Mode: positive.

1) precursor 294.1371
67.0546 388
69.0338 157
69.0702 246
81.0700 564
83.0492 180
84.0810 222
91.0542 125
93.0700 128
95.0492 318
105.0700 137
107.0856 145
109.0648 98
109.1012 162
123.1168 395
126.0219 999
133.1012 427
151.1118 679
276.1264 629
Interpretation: Tentatively the lipid FA 10:1;O amide of taurine (C12H23NO5S, [M+H]+). Confidence 0.53. RT 2.6 min.
Peak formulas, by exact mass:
- 67.0546 C5H7+
- 69.0338 C4H5O+
- 69.0702 C5H9+
- 81.0700 C6H9+
- 83.0492 C5H7O+
- 84.0810 C5H10N+
- 91.0542 C7H7+
- 93.0700 C7H9+
- 95.0492 C6H7O+
- 105.0700 C8H9+
- 107.0856 C8H11+
- 109.0648 C7H9O+
- 109.1012 C8H13+
- 123.1168 C9H15+
- 126.0219 C2H8NO3S+
- 133.1012 C10H13+
- 151.1118 C10H15O+
- 276.1264 C12H22NO4S+ loss of H2O

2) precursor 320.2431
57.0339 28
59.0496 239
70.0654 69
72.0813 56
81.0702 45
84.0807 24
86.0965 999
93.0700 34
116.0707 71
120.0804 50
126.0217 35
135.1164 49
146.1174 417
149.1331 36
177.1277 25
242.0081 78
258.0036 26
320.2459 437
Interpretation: Tentative composition C16H34NO5+. Another ion of the same compound would help confirm this. Confidence 0.57. RT 2.6 min.
Peak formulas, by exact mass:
- 59.0496 C3H7O+
- 70.0654 C4H8N+
- 72.0813 C4H10N+
- 81.0702 C6H9+
- 86.0965 C5H12N+
- 116.0707 C5H10NO2+
- 120.0804 C8H10N+
- 135.1164 C10H15+
- 146.1174 C7H16NO2+
- 320.2459 C16H34NO5+ precursor

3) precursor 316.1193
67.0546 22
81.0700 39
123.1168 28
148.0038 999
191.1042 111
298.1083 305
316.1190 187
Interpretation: Tentative composition C12H23NNaO5S+. Confidence 0.66. RT 2.6 min.
Peak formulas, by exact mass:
- 191.1042 C10H16NaO2+
- 298.1083 C12H21NNaO4S+ loss of H2O
- 316.1190 C12H23NNaO5S+ precursor

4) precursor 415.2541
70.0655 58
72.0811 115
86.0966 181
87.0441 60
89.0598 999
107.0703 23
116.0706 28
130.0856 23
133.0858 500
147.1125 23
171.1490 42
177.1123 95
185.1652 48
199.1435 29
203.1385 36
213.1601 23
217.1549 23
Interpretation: Fragments with one fitting formula: 133.0858 C6H13O3+, 89.0598 C4H9O2+, 87.0441 C4H7O2+, 86.0966 C5H12N+, 72.0811 C4H10N+, 70.0655 C4H8N+. Formula: undetermined. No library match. RT 2.6 min.

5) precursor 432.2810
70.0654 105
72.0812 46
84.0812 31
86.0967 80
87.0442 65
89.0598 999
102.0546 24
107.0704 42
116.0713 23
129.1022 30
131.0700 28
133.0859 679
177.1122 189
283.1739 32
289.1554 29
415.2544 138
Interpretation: [M+NH4]+ of C18H38O10, probably Nonaethylene glycol, OCCOCCOCCOCCOCCOCCOCCOCCOCCO. Class: Organooxygen compounds. Confidence 0.86. RT 2.7 min.
Chance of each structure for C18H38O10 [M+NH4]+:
- 86% Nonaethylene glycol, OCCOCCOCCOCCOCCOCCOCCOCCOCCO
- 14% none of these
Peak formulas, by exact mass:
- 87.0442 C4H7O2+
- 89.0598 C4H9O2+
- 107.0704 C4H11O3+
- 133.0859 C6H13O3+
- 177.1122 C8H17O4+
- 415.2544 C18H39O10+ loss of NH3

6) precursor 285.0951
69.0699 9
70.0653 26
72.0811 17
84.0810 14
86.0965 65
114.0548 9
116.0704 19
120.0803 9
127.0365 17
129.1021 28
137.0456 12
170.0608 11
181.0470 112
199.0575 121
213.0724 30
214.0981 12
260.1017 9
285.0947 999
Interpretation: Fragments with one fitting formula: 137.0456 C5H5N4O+, 129.1021 C6H13N2O+, 120.0803 C8H10N+, 116.0704 C5H10NO2+, 114.0548 C5H8NO2+, 84.0810 C5H10N+, 72.0811 C4H10N+, 70.0653 C4H8N+, 69.0699 C5H9+. Formula: undetermined. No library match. RT 2.7 min.

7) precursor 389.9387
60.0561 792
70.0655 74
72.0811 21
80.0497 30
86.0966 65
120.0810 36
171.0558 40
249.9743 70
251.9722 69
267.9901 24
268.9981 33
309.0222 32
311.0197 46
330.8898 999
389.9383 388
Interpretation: Fragments with one fitting formula: 86.0966 C5H12N+, 70.0655 C4H8N+. Formula: undetermined. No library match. RT 2.7 min.

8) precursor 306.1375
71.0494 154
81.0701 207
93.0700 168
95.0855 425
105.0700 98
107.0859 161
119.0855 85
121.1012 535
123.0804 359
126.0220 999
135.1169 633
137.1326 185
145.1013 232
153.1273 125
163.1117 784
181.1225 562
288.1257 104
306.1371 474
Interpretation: Likely formula C13H23NO5S ([M+H]+, ion C13H24NO5S+). Confidence 0.72. RT 2.7 min.
Peak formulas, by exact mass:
- 71.0494 C4H7O+
- 81.0701 C6H9+
- 93.0700 C7H9+
- 95.0855 C7H11+
- 105.0700 C8H9+
- 107.0859 C8H11+
- 119.0855 C9H11+
- 121.1012 C9H13+
- 123.0804 C8H11O+
- 126.0220 C2H8NO3S+
- 135.1169 C10H15+
- 137.1326 C10H17+
- 145.1013 C11H13+
- 153.1273 C10H17O+
- 163.1117 C11H15O+
- 181.1225 C11H17O2+
- 288.1257 C13H22NO4S+ loss of H2O
- 306.1371 C13H24NO5S+ precursor

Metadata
Source given for the study: environmental samples
Acquired on: Q Exactive
Preparation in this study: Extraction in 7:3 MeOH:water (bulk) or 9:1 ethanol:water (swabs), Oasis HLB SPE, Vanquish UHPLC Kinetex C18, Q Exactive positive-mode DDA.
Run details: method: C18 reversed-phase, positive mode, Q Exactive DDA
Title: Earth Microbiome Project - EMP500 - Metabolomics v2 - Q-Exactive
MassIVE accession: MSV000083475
